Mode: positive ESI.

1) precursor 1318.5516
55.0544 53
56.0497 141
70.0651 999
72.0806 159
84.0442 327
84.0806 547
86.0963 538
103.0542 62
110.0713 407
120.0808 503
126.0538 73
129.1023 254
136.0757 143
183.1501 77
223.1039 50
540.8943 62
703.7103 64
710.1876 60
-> Fragments with one fitting formula: 136.0757 C8H10NO+, 129.1023 C6H13N2O+, 120.0808 C8H10N+, 110.0713 C5H8N3+, 103.0542 C8H7+, 86.0963 C5H12N+, 84.0806 C5H10N+, 84.0442 C4H6NO+, 72.0806 C4H10N+, 70.0651 C4H8N+, 56.0497 C3H6N+, 55.0544 C4H7+. Often a marker: 120.0808 (phenylalanine immonium), 110.0713 (histidine immonium), 86.0963 (leucine or isoleucine immonium); isomers are possible. No formula scored well. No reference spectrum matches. RT 327 s.

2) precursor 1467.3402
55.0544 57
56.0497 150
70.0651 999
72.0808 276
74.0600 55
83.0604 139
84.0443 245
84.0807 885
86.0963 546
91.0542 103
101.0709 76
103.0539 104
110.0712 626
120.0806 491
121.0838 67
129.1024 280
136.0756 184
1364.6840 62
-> Fragments with one fitting formula: 136.0756 C8H10NO+, 129.1024 C6H13N2O+, 120.0806 C8H10N+, 110.0712 C5H8N3+, 103.0539 C8H7+, 101.0709 C4H9N2O+, 91.0542 C7H7+, 86.0963 C5H12N+, 84.0807 C5H10N+, 84.0443 C4H6NO+, 83.0604 C4H7N2+, 74.0600 C3H8NO+, 72.0808 C4H10N+, 70.0651 C4H8N+, 56.0497 C3H6N+, 55.0544 C4H7+. Often a marker: 136.0756 (tyrosine immonium), 120.0806 (phenylalanine immonium), 110.0712 (histidine immonium); isomers are possible. No formula scored well. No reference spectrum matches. RT 327 s.

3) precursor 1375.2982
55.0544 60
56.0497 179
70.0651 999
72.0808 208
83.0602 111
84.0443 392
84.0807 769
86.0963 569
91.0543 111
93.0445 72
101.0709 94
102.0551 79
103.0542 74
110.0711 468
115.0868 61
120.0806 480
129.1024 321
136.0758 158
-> Fragments with one fitting formula: 136.0758 C8H10NO+, 129.1024 C6H13N2O+, 120.0806 C8H10N+, 115.0868 C5H11N2O+, 110.0711 C5H8N3+, 103.0542 C8H7+, 102.0551 C4H8NO2+, 101.0709 C4H9N2O+, 93.0445 C5H5N2+, 91.0543 C7H7+, 86.0963 C5H12N+, 84.0807 C5H10N+, 84.0443 C4H6NO+, 83.0602 C4H7N2+, 72.0808 C4H10N+, 70.0651 C4H8N+, 56.0497 C3H6N+, 55.0544 C4H7+. Often a marker: 136.0758 (tyrosine immonium), 120.0806 (phenylalanine immonium), 110.0711 (histidine immonium); isomers are possible. No formula scored well. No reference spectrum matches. RT 327 s.

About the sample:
Organism: Mus musculus
Acquired on: Q Exactive
Material: feces
Extract: 70% methanol
Genotype: wild type
Dataset: BAAT knockout mouse metabolome
Keywords: Mouse, bile acid, BAAT
